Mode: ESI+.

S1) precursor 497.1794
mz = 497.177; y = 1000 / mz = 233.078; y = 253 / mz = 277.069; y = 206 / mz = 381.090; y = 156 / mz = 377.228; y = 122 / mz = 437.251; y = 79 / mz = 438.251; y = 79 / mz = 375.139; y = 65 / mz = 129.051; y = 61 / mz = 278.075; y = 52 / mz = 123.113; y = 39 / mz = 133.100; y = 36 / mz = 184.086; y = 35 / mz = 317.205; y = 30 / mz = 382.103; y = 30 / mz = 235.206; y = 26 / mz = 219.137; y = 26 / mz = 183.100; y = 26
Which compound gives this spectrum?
Ion C25H30NaO9+, likely [M+Na]+ of C25H30O9; structure open. Likely class: Benzene and substituted derivatives. This scan alone may not settle the call. RT 628 s.
Peak assignments: 497.177 C25H30NaO9+ (precursor) | 381.090 C19H18NaO7+ | 375.139 C18H24NaO7+ | 129.051 C4H10NaO3+

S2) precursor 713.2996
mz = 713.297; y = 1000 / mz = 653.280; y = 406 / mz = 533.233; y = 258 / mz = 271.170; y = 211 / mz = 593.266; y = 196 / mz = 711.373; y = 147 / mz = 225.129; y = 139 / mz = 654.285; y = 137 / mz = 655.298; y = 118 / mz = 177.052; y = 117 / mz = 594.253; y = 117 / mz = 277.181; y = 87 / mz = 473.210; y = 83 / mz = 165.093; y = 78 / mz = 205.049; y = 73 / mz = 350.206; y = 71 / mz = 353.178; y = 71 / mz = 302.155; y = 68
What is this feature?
Losses from the precursor: C2H4O2 to 653.280, C6H12O6 to 533.233. No confident formula. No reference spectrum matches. RT 623 s.

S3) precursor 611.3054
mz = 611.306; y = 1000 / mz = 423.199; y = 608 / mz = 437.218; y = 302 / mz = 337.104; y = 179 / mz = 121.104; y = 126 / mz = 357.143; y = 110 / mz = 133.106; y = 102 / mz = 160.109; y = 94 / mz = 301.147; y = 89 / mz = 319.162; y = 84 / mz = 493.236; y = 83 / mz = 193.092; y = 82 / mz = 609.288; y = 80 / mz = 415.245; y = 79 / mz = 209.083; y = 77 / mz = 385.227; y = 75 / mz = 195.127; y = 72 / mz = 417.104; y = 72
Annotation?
Tentative composition C29H48NaO12+. RT 619 s.
Peak assignments: 611.306 C29H48NaO12+ (precursor) | 493.236 C24H38NaO9+ | 415.245 C23H36NaO5+ | 385.227 C20H33O7+ | 357.143 C13H25O11+ | 301.147 C11H25O9+ | 209.083 C11H13O4+

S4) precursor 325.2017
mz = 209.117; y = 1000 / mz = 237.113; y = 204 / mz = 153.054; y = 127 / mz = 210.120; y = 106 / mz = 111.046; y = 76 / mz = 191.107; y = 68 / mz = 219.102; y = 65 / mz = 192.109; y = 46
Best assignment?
Ion C18H29O5+, likely [M+H]+ of C18H28O5; structure open. RT 654 s.
Peak assignments: 237.113 C13H17O4+ (C5H12O lost) | 209.117 C12H17O3+ | 191.107 C12H15O2+ | 153.054 C8H9O3+ | 111.046 C6H7O2+

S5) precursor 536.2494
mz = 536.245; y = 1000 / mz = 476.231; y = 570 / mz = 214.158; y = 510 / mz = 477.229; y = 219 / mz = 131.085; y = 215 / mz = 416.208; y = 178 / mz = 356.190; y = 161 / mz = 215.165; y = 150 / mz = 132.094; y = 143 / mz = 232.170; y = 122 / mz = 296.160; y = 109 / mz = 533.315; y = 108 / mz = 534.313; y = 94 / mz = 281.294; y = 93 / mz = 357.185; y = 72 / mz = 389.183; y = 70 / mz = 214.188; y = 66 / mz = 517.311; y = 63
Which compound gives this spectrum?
Losses from the precursor: C2H4O2 to 476.231, C6H12O6 to 356.190. No confident formula. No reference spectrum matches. RT 620 s.

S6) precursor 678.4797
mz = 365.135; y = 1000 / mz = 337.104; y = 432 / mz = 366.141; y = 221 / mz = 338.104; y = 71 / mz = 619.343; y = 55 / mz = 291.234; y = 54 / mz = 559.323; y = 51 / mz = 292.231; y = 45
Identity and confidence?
Tentative composition C35H68NO11+. This scan alone may not settle the call. RT 692 s.

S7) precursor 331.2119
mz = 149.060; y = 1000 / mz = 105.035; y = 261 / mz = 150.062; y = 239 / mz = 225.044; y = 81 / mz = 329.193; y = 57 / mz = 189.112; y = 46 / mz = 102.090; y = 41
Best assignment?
Tentative composition C17H31O6+. This ion alone may not settle the call. RT 615 s.
Peak assignments: 189.112 C9H17O4+ | 149.060 C9H9O2+ | 105.035 C7H5O+

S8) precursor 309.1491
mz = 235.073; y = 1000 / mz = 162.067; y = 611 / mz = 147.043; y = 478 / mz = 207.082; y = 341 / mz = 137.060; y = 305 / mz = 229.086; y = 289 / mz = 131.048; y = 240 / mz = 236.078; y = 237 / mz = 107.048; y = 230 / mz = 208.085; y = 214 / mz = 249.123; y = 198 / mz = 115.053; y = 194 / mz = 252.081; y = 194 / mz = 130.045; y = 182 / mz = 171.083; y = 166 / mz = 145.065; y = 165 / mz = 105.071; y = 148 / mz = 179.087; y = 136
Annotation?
Tentative composition C20H21O3+. RT 625 s.
Peak assignments: 235.073 C16H11O2+ (C4H10O lost) | 229.086 C14H13O3+ (C6H8 lost) | 207.082 C15H11O+ | 179.087 C14H11+ | 147.043 C9H7O2+ | 145.065 C10H9O+ | 137.060 C8H9O2+ | 131.048 C9H7O+ | 115.053 C9H7+ | 107.048 C7H7O+ | 105.071 C8H9+

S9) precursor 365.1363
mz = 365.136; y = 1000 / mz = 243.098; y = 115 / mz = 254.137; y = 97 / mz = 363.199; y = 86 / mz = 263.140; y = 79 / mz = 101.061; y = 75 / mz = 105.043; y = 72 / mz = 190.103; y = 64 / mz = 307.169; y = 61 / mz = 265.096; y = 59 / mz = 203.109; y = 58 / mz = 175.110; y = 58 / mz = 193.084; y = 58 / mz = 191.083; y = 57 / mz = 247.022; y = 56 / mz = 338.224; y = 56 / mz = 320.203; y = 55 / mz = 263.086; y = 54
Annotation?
Ion formula C20H22NaO5+; adduct and structure open. This ion alone may not settle the call. RT 706 s.

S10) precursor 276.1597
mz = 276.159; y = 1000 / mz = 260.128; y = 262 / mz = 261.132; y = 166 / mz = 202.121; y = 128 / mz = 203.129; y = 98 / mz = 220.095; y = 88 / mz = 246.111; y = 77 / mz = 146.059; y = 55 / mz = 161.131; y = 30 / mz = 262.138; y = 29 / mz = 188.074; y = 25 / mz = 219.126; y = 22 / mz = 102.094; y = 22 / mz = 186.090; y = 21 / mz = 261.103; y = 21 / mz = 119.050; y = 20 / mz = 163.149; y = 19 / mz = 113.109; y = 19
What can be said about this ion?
Ion C16H22NO3+, likely [M+H]+ of C16H21NO3; structure open. RT 657 s.
Peak assignments: 276.159 C16H22NO3+ (precursor) | 260.128 C15H18NO3+ (CH4 lost) | 246.111 C14H16NO3+ (C2H6 lost) | 220.095 C12H14NO3+ (C4H8 lost) | 202.121 C13H16NO+ (C3H6O2 lost) | 186.090 C12H12NO+ (C4H10O2 lost) | 163.149 C12H19+ | 161.131 C12H17+ | 146.059 C9H8NO+ | 119.050 C8H7O+

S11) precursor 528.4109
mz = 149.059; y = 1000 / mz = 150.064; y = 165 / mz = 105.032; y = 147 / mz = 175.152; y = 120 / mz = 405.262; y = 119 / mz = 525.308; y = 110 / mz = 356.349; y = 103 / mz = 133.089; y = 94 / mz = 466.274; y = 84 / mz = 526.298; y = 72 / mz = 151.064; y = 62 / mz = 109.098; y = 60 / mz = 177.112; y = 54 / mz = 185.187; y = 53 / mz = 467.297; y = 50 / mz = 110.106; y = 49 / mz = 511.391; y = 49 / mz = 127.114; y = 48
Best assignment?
Ion C26H58NO9+, likely [M+NH4]+ of C26H54O9; structure open. This scan alone may not settle the call. RT 662 s.
Candidates for C26H54O9 [M+NH4]+, with the chance of each: CCCCCCCCCCOCCOCCOCCOCCOCCOCCOCCOCCO: 0.32 | none of these: 0.68
Peak assignments: 177.112 C8H17O4+ | 149.059 C9H9O2+ | 105.032 C7H5O+

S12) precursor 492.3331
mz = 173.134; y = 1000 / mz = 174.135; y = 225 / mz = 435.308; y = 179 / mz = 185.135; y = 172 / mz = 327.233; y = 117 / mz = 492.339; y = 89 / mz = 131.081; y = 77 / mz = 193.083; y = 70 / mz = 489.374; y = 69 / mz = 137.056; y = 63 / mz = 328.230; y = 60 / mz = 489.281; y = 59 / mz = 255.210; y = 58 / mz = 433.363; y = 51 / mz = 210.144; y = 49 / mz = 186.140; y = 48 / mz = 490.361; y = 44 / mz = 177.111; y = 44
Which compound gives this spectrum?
Ion C28H46NO6+, likely [M+NH4]+ of C28H42O6; structure open. Likely class: Prenol lipids. This scan alone may not settle the call. RT 716 s.
Candidates for C28H42O6 [M+NH4]+, with the chance of each: CC(=O)OCCOCCOCCOC(=O)C1(C)CCCC2(C)c3ccc(C(C)C)cc3CCC12 (in silico): 0.13 | COC(=O)CCOCCOCCOC(=O)C1(C)CCCC2(C)c3ccc(C(C)C)cc3CCC12 (in silico): 0.03 | none of these: 0.84
Peak assignments: 435.308 C26H43O5+ (C2H3NO lost) | 328.230 C21H30NO2+ | 327.233 C22H31O2+ | 255.210 C19H27+ | 173.134 C13H17+

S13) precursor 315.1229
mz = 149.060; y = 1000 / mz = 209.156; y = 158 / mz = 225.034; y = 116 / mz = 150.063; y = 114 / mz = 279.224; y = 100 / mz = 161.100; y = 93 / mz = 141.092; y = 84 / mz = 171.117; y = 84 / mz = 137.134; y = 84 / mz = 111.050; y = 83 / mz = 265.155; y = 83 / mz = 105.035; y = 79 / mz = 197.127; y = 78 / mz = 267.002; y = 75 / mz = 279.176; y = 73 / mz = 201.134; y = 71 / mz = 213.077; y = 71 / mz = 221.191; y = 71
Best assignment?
[M+H]+ of C18H18O5; a weak lead is Diethylene glycol dibenzoate, O=C(OCCOCCOC(=O)c1ccccc1)c1ccccc1 or something close to it. RT 636 s.
Candidates for C18H18O5 [M+H]+, with the chance of each: Diethylene glycol dibenzoate, O=C(OCCOCCOC(=O)c1ccccc1)c1ccccc1: 0.43 | none of these: 0.57
Peak assignments: 213.077 C10H13O5+ | 171.117 C13H15+ | 149.060 C9H9O2+ | 141.092 C8H13O2+ | 105.035 C7H5O+

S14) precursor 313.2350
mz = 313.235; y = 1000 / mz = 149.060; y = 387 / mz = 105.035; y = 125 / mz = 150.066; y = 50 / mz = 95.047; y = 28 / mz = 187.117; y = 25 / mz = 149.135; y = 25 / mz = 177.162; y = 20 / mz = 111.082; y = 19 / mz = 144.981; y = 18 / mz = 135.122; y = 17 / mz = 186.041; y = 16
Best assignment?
Tentative composition C18H33O4+. The call may need more than this one scan. RT 667 s.
Peak assignments: 313.235 C18H33O4+ (precursor) | 177.162 C13H21+ | 149.060 C9H9O2+ | 111.082 C7H11O+ | 105.035 C7H5O+

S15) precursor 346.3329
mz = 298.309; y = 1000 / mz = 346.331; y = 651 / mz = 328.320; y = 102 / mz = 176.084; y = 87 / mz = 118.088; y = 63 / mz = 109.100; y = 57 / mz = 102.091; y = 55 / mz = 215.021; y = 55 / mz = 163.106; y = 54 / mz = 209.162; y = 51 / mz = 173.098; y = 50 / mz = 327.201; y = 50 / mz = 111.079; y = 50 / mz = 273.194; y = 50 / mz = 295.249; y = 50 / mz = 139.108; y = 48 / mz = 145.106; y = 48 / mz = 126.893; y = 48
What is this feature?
Tentative composition C20H44NO3+. RT 604 s.
Candidates for C20H43NO3 [M+H]+, with the chance of each: 1-[hydroxy(2-hydroxyethyl)amino]octadecan-2-ol, CCCCCCCCCCCCCCCCC(O)CN(O)CCO: 0.04 | N,N-bis(2-hydroxyethyl)hexadecan-1-amine oxide, CCCCCCCCCCCCCCCC[N+]([O-])(CCO)CCO: 0.03 | N,N-bis(hydroxymethyl)octadecan-1-amine oxide, CCCCCCCCCCCCCCCCCC[N+]([O-])(CO)CO: 0.03 | none of these: 0.90
Peak assignments: 346.331 C20H44NO3+ (precursor) | 328.320 C20H42NO2+ (H2O lost) | 298.309 C19H40NO+ (CH4O2 lost) | 118.088 C5H12NO2+ | 111.079 C7H11O+ | 109.100 C8H13+ | 102.091 C5H12NO+

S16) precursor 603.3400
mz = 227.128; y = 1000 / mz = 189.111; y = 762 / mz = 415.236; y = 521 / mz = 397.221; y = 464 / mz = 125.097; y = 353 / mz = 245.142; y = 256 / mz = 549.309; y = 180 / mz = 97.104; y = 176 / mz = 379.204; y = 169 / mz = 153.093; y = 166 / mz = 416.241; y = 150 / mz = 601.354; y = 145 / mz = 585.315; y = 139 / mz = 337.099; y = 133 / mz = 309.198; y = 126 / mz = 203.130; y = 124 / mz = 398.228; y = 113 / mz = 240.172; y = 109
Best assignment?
Tentative composition C30H51O12+. RT 627 s.
Peak assignments: 549.309 C30H45O9+ (3 H2O lost) | 415.236 C21H35O8+ | 397.221 C21H33O7+ | 227.128 C12H19O4+ | 203.130 C10H19O4+ | 189.111 C9H17O4+ | 125.097 C8H13O+

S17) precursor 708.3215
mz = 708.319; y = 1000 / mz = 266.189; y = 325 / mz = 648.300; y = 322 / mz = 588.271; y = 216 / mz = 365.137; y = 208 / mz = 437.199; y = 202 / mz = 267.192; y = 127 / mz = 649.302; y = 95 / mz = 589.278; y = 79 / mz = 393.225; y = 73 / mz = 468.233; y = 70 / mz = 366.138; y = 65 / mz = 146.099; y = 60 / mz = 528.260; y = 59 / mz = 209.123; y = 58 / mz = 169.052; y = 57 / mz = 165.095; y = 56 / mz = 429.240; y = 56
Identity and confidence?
Losses from the precursor: C2H4O2 to 648.300, C6H12O6 to 528.260. No confident formula. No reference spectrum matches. RT 630 s.

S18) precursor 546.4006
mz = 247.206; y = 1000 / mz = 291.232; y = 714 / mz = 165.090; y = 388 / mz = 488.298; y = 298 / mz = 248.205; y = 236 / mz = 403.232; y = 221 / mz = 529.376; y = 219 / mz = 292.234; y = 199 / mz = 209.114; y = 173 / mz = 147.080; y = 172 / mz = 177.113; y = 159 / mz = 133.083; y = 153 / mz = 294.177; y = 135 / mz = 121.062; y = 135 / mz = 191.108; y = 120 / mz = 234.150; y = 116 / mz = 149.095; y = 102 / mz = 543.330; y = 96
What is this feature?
Tentative composition C29H56NO8+. RT 693 s.
Candidates for C29H52O8 [M+NH4]+, with the chance of each: CCCCCCCCCc1ccc(OCCOCCOCCOCCOCCOCCOCCO)cc1: 0.30 | CCCCCCCCCc1ccccc1OCCOCCOCCOCCOCCOCCOCCO: 0.06 | none of these: 0.64
Peak assignments: 529.376 C29H53O8+ (NH3 lost) | 403.232 C20H35O8+ | 291.232 C19H31O2+ | 247.206 C17H27O+ | 234.150 C14H20NO2+ | 191.108 C12H15O2+ | 165.090 C10H13O2+ | 149.095 C10H13O+ | 147.080 C10H11O+

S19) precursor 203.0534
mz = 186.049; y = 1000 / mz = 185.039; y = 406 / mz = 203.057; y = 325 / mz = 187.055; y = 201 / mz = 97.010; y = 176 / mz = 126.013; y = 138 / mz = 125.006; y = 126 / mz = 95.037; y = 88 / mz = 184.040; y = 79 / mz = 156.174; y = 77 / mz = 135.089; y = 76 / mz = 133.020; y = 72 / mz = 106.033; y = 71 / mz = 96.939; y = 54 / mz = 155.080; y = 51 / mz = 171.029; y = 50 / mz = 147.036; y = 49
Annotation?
[M+H]+ of C12H10OS, probably Diphenylsulfoxide, [O-][S+](c1ccccc1)c1ccccc1. Likely class: Benzene and substituted derivatives. This scan alone may not settle the call. RT 597 s.
Candidates for C12H10OS [M+H]+, with the chance of each: Diphenylsulfoxide, [O-][S+](c1ccccc1)c1ccccc1: 0.71 | none of these: 0.29
Peak assignments: 125.006 C6H5OS+ (C6H6 lost) | 97.010 C5H5S+

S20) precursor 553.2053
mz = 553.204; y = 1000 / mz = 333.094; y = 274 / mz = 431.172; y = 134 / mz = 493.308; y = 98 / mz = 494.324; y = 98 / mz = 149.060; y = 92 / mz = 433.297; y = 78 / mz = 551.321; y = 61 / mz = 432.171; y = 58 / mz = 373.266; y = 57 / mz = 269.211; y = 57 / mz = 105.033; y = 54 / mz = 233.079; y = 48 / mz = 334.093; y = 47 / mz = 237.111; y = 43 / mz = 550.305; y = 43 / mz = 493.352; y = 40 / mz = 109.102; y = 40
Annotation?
Tentative composition C28H34NaO10+. This scan alone may not settle the call. RT 665 s.
Peak assignments: 553.204 C28H34NaO10+ (precursor) | 149.060 C9H9O2+ | 109.102 C8H13+ | 105.033 C7H5O+

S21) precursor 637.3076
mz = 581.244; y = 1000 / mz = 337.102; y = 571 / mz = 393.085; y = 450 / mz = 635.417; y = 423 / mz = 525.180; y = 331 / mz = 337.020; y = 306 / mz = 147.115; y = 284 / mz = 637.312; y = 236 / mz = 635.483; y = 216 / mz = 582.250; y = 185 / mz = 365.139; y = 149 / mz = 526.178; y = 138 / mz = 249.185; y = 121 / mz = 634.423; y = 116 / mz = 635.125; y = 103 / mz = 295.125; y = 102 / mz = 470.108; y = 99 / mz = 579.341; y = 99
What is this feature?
Losses from the precursor: C4H8 to 581.244. No confident formula. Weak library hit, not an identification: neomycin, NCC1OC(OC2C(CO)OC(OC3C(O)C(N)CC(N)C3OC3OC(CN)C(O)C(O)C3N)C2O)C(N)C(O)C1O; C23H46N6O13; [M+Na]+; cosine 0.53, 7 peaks. RT 710 s.

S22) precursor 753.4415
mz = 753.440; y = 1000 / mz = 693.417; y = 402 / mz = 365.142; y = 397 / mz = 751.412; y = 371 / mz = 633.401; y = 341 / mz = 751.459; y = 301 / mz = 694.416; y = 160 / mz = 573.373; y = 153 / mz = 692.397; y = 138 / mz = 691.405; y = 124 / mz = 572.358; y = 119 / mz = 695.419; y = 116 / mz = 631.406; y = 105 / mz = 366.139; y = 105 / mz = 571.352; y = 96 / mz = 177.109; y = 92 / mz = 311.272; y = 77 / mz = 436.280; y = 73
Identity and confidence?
Losses from the precursor: C2H4O2 to 693.417, C6H12O6 to 573.373. No confident formula. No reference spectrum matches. RT 686 s.

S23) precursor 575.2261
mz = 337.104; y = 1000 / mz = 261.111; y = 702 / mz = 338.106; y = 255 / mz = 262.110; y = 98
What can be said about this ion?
Tentative composition C31H36NaO9+. RT 599 s.

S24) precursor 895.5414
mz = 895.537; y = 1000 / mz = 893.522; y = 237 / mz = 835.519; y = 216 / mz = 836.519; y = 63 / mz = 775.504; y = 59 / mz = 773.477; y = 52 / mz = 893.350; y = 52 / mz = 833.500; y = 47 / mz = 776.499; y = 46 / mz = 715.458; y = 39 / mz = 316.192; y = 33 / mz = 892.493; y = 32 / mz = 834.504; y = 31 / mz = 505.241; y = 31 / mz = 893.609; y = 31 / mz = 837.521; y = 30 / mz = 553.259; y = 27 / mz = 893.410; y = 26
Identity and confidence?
Losses from the precursor: C2H4O2 to 835.519. No confident formula. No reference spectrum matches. RT 712 s.

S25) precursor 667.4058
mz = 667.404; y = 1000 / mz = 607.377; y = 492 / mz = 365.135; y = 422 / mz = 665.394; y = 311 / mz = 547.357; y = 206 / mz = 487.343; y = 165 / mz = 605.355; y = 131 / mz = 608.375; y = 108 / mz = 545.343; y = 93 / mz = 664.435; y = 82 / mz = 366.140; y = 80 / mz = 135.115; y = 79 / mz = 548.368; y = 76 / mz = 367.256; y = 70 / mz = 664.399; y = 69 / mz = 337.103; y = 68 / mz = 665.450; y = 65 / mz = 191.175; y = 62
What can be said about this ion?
Losses from the precursor: C6H12O6 to 487.343. No confident formula. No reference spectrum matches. RT 689 s.

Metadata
Study organism: Colostethus panamansis
Acquired on: maXis
Study design: Bacterial isolates cultured from the skin of Panamanian rocket frogs were extracted and profiled by LC-MS/MS to map metabolites onto a 3D frog model. Isolates come from dorsal and ventral body regions of four frogs. Controls include an R2A medium blank and pure compounds.
Medium: R2A broth
Setting: ventral skin
Extract: ethyl acetate
Study: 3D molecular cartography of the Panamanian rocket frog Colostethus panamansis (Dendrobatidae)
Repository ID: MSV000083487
